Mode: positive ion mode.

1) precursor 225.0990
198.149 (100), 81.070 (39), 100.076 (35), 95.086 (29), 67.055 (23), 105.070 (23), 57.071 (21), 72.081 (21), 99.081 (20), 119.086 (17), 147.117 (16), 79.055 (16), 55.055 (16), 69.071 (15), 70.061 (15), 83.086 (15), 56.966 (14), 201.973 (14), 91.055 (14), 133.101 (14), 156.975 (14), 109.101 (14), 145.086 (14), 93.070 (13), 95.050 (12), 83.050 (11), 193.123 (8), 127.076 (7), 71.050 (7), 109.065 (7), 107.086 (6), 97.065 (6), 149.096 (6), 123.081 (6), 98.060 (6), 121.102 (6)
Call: By mass alone: 95.086 C7H11+, 81.070 C6H9+, 67.055 C5H7+. It comes off at 263 s.

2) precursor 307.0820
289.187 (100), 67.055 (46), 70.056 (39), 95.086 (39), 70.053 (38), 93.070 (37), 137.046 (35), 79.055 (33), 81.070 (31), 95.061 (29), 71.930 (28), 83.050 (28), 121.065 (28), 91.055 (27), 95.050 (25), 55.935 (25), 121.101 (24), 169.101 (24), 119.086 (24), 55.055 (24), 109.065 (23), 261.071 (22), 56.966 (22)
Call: Ion formula probably C16H11N4O3+. This scan alone may not settle the call. It comes off at 263 s.

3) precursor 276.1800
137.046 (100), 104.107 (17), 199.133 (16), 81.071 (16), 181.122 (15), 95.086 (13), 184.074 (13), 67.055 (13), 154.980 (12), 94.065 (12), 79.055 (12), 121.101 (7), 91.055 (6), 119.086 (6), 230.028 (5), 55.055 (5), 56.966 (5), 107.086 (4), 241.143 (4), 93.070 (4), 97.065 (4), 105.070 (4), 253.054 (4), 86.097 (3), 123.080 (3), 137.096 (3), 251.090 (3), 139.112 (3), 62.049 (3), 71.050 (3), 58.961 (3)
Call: By mass alone: 104.107 C5H14NO+, 95.086 C7H11+, 81.071 C6H9+. It comes off at 263 s.

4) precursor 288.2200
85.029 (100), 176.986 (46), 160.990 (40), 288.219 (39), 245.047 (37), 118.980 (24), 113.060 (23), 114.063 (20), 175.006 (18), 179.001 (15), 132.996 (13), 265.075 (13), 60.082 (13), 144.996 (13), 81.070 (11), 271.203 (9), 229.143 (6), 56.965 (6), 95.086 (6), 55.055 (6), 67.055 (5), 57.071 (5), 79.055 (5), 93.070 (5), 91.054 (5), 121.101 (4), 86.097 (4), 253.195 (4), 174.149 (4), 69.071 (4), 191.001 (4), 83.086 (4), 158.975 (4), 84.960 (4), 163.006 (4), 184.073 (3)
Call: Fragment formulas: 229.143 C12H21O4+, 113.060 C6H9O2+, 95.086 C7H11+, 85.029 C4H5O2+, 81.070 C6H9+, 60.082 C3H10N+. Ion formula probably C15H30NO4+. Much of the strong signal is not assigned to this ion. It comes off at 264 s.

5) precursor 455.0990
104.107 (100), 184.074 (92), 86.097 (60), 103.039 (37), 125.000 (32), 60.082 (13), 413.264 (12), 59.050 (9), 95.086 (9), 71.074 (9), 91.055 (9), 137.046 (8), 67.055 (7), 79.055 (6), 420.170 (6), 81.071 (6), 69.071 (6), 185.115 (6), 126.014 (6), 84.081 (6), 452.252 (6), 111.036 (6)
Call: By mass alone: 104.107 C5H14NO+, 103.039 C4H7O3+, 86.097 C5H12N+. It comes off at 264 s.

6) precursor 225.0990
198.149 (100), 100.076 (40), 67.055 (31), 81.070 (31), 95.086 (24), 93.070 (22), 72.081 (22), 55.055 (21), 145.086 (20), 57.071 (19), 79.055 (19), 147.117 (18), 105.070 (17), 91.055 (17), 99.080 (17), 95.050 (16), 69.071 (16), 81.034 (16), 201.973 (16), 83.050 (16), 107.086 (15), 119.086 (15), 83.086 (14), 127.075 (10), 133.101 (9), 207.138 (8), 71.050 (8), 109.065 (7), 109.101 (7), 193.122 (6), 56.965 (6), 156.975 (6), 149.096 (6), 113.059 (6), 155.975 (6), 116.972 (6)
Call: By mass alone: 95.086 C7H11+, 81.070 C6H9+, 67.055 C5H7+. It comes off at 264 s.

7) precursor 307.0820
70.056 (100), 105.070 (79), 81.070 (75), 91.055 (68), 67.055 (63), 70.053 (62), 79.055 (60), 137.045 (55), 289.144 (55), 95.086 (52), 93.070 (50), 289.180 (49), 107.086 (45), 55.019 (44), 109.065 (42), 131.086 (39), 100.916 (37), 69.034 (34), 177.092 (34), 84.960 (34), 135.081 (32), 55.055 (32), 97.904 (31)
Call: Ion formula probably C16H11N4O3+. This scan alone may not settle the call. It comes off at 264 s.

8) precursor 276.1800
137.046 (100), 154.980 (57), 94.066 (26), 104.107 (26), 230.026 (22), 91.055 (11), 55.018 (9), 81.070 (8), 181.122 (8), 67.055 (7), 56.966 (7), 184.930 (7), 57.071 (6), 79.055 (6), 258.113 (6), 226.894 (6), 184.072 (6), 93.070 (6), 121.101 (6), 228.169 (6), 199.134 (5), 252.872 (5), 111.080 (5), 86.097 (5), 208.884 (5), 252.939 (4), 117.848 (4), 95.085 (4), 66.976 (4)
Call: By mass alone: 104.107 C5H14NO+, 94.066 C6H8N+, 91.055 C7H7+. It comes off at 265 s.

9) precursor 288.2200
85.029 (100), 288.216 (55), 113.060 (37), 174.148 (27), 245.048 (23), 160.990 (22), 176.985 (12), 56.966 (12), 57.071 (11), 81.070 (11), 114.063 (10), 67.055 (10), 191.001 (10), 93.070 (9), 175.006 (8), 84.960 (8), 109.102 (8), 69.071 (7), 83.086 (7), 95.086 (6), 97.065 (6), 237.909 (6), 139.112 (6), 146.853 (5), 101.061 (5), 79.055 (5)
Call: Ion formula probably C15H30NO4+. Confidence 0.80. It comes off at 265 s.

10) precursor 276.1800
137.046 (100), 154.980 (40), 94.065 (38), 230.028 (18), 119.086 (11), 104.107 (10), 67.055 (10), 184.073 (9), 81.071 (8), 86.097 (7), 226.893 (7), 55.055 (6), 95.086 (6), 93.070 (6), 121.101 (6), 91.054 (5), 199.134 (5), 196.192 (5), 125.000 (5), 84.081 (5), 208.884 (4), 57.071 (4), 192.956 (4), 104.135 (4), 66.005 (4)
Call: Ion formula probably C13H26NO5+. The call may need more than this one scan. Confidence 0.55. It comes off at 266 s.

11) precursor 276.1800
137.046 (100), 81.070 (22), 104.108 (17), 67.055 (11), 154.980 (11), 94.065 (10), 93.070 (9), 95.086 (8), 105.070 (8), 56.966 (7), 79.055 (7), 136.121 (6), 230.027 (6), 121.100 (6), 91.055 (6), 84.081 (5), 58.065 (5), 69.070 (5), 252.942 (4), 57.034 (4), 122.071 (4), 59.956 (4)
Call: By mass alone: 104.108 C5H14NO+, 81.070 C6H9+, 67.055 C5H7+. It comes off at 267 s.

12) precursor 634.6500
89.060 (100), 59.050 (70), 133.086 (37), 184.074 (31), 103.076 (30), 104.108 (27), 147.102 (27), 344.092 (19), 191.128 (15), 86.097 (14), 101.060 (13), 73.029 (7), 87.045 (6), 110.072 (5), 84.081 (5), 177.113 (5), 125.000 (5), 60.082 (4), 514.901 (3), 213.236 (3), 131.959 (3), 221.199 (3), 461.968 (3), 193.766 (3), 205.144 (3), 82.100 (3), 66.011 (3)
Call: By mass alone: 104.108 C5H14NO+, 89.060 C4H9O2+, 59.050 C3H7O+. It comes off at 268 s.

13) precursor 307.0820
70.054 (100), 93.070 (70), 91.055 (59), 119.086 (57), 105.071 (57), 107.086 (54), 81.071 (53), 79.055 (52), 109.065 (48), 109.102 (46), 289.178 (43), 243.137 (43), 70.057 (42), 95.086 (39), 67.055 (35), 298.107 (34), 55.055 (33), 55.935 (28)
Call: Ion formula probably C16H11N4O3+. The call may need more than this one scan. It comes off at 268 s.

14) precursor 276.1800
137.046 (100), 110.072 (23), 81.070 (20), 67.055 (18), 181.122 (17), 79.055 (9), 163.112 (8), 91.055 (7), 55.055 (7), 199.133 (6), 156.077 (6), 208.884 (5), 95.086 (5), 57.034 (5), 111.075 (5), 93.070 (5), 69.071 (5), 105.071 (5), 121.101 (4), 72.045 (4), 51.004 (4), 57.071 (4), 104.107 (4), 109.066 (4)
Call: Ion formula probably C13H26NO5+. The call may need more than this one scan. Confidence 0.53. It comes off at 269 s.

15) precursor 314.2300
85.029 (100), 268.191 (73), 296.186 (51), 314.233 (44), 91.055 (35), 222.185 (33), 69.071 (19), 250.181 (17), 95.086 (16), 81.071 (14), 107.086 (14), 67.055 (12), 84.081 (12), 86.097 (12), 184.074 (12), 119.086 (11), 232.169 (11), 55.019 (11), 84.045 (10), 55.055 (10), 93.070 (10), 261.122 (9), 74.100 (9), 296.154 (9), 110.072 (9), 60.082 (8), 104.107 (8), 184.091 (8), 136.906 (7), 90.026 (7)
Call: Losses from the precursor: C2H6O to 268.191. Ion formula probably C17H32NO4+. This scan alone may not settle the call. Confidence 0.76. It comes off at 270 s.

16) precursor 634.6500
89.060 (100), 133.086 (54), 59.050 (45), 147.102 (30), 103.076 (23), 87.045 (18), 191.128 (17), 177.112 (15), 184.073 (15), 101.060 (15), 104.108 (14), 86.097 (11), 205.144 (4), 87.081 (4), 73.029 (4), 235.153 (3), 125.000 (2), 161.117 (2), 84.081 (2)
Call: By mass alone: 89.060 C4H9O2+, 87.045 C4H7O2+, 59.050 C3H7O+. It comes off at 271 s.

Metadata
Sample origin: Papio
Instrument: Q Exactive
Preparation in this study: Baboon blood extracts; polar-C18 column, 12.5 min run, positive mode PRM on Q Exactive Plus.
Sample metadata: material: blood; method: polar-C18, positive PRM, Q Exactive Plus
Study: Massive UTEP BB Pos PRM 04192019
MassIVE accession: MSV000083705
